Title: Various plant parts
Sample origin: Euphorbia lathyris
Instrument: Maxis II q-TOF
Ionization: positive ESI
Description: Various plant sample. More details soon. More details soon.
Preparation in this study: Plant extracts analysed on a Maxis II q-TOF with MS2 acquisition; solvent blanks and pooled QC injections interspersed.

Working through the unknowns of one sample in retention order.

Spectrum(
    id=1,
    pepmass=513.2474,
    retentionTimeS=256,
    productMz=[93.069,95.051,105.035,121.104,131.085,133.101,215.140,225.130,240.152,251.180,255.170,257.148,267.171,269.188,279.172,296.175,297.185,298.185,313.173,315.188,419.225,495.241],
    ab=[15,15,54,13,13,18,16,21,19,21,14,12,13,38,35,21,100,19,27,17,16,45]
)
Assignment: Best ion formula, uncertain: C29H37O8+. This ion alone may not settle the call.

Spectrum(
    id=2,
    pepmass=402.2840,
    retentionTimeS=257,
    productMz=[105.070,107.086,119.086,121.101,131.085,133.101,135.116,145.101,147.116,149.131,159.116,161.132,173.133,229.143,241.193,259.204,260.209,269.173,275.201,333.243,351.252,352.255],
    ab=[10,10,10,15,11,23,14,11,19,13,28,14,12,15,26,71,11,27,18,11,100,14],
    ion=["C8H9+","C8H11+","C9H11+","","C10H11+","","C10H15+","C11H13+","C11H15+","","C12H15+","","","C12H21O4+","C18H25+","C18H27O+","","C15H25O4+","","","",""]
)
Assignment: Ion C21H40NO6+, likely [M+NH4]+ of C21H36O6; structure open.

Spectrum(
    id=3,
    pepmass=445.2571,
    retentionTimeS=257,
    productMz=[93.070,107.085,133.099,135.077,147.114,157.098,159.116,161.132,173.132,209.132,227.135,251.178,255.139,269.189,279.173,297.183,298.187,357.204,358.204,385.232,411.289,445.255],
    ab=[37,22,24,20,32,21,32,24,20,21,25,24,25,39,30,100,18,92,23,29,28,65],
    ion=["C7H9+","C8H11+","","","","","C12H15+","","C13H17+","C16H17+","","C19H23+","","C19H25O+","C20H23O+","C20H25O2+","","C22H29O4+ (loss of C4H8O2)","","","","precursor"]
)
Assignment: Best ion formula, uncertain: C26H37O6+.

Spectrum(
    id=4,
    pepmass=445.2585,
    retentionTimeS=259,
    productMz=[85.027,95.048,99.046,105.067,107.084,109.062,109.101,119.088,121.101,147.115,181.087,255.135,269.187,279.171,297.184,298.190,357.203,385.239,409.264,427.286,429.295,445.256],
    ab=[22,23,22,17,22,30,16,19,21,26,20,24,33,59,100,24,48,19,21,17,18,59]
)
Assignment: Best ion formula, uncertain: C26H37O6+. This scan alone may not settle the call.

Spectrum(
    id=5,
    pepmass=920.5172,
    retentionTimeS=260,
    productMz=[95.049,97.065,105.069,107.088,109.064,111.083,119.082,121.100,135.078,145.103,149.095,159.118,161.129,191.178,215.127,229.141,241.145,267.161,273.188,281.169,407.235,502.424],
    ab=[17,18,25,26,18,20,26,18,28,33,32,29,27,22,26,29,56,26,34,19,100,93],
    ion=["C6H7O+","C6H9O+","C8H9+","","C7H9O+","","","","","","C10H13O+","","","C14H23+","C11H19O4+","C12H21O4+","C16H19NO+•","C18H21NO+•","","","C30H31O+","C32H56NO3+"]
)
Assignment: Best ion formula, uncertain: C45H78NO18+.

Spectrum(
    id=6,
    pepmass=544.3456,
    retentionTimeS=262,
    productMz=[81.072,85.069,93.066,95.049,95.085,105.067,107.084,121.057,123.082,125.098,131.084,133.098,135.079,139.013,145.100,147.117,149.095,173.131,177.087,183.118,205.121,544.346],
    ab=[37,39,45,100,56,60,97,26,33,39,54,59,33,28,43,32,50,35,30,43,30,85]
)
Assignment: Small ions: 173.131 C13H17+, 147.117 C11H15+, 139.013 C5H3N2O3+, 131.084 C10H11+, 95.085 C7H11+.

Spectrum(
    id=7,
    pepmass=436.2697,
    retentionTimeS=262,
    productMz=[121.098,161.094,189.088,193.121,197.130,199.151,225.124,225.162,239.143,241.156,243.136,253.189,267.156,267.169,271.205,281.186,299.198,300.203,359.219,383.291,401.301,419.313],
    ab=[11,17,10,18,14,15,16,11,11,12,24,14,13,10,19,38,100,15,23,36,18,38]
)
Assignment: No annotation.

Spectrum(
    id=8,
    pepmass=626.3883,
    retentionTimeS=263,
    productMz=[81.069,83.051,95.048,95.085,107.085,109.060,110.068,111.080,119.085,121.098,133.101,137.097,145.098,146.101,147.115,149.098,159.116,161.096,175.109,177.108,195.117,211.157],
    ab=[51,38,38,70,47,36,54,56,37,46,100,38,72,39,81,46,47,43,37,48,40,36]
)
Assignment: Small ions: 159.116 C12H15+, 147.115 C11H15+, 119.085 C9H11+, 111.080 C7H11O+, 107.085 C8H11+, 95.085 C7H11+, 81.069 C6H9+.
